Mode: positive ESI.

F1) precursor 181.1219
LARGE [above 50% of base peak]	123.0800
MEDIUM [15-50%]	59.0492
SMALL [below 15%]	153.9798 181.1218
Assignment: Likely formula C11H16O2 ([M+H]+, ion C11H17O2+). Elutes at 2.0 min.
Peak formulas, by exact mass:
  m/z 59.0492 C3H7O+
  m/z 123.0800 C8H11O+ (C3H6O lost)
  m/z 181.1218 precursor

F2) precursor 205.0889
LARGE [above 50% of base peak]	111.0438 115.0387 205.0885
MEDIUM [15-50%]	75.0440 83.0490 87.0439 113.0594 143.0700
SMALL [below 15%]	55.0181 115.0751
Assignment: Tentative composition C9H17O3S+. Elutes at 2.0 min.
Peak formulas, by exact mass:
  m/z 55.0181 C3H3O+
  m/z 75.0440 C3H7O2+
  m/z 83.0490 C5H7O+
  m/z 87.0439 C4H7O2+
  m/z 111.0438 C6H7O2+ (C3H10OS lost)
  m/z 113.0594 C6H9O2+ (C3H8OS lost)
  m/z 115.0387 C5H7O3+ (C4H10S lost)
  m/z 115.0751 C6H11O2+ (C3H6OS lost)
  m/z 143.0700 C7H11O3+ (C2H6S lost)
  m/z 205.0885 precursor
Candidates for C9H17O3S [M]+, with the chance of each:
  COC(=O)CCC(=O)CC[S+](C)C (in silico) 14%
  other 86%

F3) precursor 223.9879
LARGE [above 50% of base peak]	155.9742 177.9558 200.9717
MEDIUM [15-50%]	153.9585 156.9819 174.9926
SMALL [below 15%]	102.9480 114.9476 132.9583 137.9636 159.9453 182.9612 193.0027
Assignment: Likely inorganic or metal-containing ion. Elutes at 2.0 min.

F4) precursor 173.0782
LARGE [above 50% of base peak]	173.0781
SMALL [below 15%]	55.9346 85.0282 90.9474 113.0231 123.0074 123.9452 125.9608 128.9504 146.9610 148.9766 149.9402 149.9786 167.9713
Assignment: Likely inorganic or metal-containing ion. This scan alone may not settle the call. Elutes at 2.0 min.

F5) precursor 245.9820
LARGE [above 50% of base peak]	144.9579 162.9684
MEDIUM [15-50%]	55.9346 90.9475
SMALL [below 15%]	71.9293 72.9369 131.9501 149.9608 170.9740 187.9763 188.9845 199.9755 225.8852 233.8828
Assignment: Likely inorganic or metal-containing ion. Elutes at 2.0 min.

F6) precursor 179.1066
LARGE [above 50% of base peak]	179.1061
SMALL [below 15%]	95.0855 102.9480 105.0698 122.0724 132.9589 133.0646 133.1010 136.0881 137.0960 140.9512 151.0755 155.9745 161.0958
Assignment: Likely formula C11H14O2 ([M+H]+, ion C11H15O2+). Elutes at 2.0 min.
Peak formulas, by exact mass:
  m/z 95.0855 C7H11+ (C4H4O2 lost)
  m/z 105.0698 C8H9+ (C3H6O2 lost)
  m/z 122.0724 C8H10O+•
  m/z 133.0646 C9H9O+ (C2H6O lost)
  m/z 133.1010 C10H13+ (CH2O2 lost)
  m/z 136.0881 C9H12O+•
  m/z 137.0960 C9H13O+ (C2H2O lost)
  m/z 151.0755 C9H11O2+ (C2H4 lost)
  m/z 161.0958 C11H13O+ (H2O lost)
  m/z 179.1061 precursor

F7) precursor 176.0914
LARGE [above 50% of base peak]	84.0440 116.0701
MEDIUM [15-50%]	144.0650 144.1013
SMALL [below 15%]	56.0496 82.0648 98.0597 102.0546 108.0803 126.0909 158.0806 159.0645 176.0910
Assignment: Tentatively dimethyl 2-aminopentanedioate, COC(=O)CCC(N)C(=O)OC (C7H13NO4, [M+H]+). Likely class: Carboxylic acids and derivatives. Elutes at 1.8 min.
Peak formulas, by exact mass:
  m/z 56.0496 C3H6N+
  m/z 82.0648 C5H8N+ (C2H6O4 lost)
  m/z 84.0440 C4H6NO+ (C3H8O3 lost)
  m/z 98.0597 C5H8NO+ (C2H6O3 lost)
  m/z 102.0546 C4H8NO2+ (C3H6O2 lost)
  m/z 116.0701 C5H10NO2+ (C2H4O2 lost)
  m/z 144.0650 C6H10NO3+ (CH4O lost)
  m/z 158.0806 C7H12NO3+ (H2O lost)
  m/z 159.0645 C7H11O4+ (NH3 lost)
  m/z 176.0910 precursor
Candidates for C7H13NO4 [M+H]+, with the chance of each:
  dimethyl 2-aminopentanedioate, COC(=O)CCC(N)C(=O)OC 69%
  other 31%

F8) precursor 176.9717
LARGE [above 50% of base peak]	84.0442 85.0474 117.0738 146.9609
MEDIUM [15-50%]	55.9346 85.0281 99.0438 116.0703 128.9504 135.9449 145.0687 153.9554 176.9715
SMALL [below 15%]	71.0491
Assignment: Likely inorganic or metal-containing ion. This scan alone may not settle the call. Elutes at 1.9 min.

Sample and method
Source given for the study: environmental samples
Study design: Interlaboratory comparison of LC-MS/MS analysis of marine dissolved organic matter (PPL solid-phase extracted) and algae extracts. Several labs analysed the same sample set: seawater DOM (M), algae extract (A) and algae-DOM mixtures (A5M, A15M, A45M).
Method: laboratory 16
Material: algae extract 5% in marine DOM
Extract: PPL solid-phase extraction
Title: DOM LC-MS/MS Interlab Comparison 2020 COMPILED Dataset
